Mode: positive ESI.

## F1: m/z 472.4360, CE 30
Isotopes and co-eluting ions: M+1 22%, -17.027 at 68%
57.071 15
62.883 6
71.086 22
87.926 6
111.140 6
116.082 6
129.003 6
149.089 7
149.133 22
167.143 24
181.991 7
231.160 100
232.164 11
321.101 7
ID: Tentative formulas, best first: C28H58NO4+, score 0.77. Assuming C28H58NO4+: main product ions: 231.160 C12H23O4+, 167.143 C11H19O+, 149.133 C11H17+, 71.086 C5H11+, 57.071 C4H9+. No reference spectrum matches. RT = 31.8 min

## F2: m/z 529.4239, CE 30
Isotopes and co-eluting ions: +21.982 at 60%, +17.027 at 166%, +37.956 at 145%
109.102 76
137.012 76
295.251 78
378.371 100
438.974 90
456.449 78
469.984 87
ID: Best ion formula, uncertain: C34H57O4+. A better scan would help confirm this. Some main peaks are unassigned, so the spectrum may be mixed. RT = 32.1 min

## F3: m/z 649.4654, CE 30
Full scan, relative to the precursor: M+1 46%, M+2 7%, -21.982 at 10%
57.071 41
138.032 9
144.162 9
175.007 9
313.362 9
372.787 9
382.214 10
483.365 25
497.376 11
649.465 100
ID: Composition C36H66NaO8+; not identified further. Another ion of the same compound would help confirm this. RT = 31.1 min

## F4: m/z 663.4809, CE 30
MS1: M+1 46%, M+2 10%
57.071 52 <C4H9+>
69.955 14
174.826 17
236.238 20
497.385 38 <C29H53O6+>
609.426 17
663.482 100 <precursor>
ID: [M+Na]+ of C37H68O8; a weak lead is CCCCC(CC)C(=O)OCC(COC(=O)C(CC)CCCC)(COC(=O)C(CC)CCCC)COC(=O)C(CC)CCCC or something close to it. Likely class: Carboxylic acids and derivatives. Another ion of the same compound would help confirm this. RT = 31.7 min

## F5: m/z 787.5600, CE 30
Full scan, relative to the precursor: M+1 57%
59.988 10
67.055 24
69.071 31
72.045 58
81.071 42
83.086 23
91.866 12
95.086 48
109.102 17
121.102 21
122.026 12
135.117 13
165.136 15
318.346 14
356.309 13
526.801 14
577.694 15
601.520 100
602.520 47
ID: No confident formula. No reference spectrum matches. RT = 31.8 min

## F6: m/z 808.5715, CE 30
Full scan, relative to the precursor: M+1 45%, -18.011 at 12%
86.097 8 <C5H12N+>
125.000 3
184.074 100 <C5H15NO4P+>
185.077 4
222.089 4
275.146 3
510.815 3
536.638 3
ID: [M+H]+ of C42H82NO11P; a weak lead is CCCCCCCCCCCCCCCC(=O)OCC(COP(=O)([O-])OCC[N+](C)(C)C)OC(=O)CCCCCCCC1OOC(CCCCCCCC)O1 or something close to it. Likely class: Glycerophospholipids. RT = 31.7 min

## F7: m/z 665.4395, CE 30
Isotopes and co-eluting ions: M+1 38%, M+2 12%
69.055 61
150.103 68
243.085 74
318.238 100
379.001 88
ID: Composition C36H66KO8+; not identified further. Another ion of the same compound would help confirm this. RT = 31.0 min

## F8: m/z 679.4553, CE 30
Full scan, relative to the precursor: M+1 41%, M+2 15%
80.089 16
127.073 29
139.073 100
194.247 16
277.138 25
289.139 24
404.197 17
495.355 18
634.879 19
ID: Best ion formula, uncertain: C37H68KO8+. Another ion of the same compound would help confirm this. Some main peaks are unassigned, so the spectrum may be mixed. RT = 31.6 min

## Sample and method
Organism listed for the study: Reticulitermes speratus
MS platform: Q Exactive
This injection: isolate: PKMC_MT552; organism: Reticulitermes speratus; tissue: Primary king midgut content
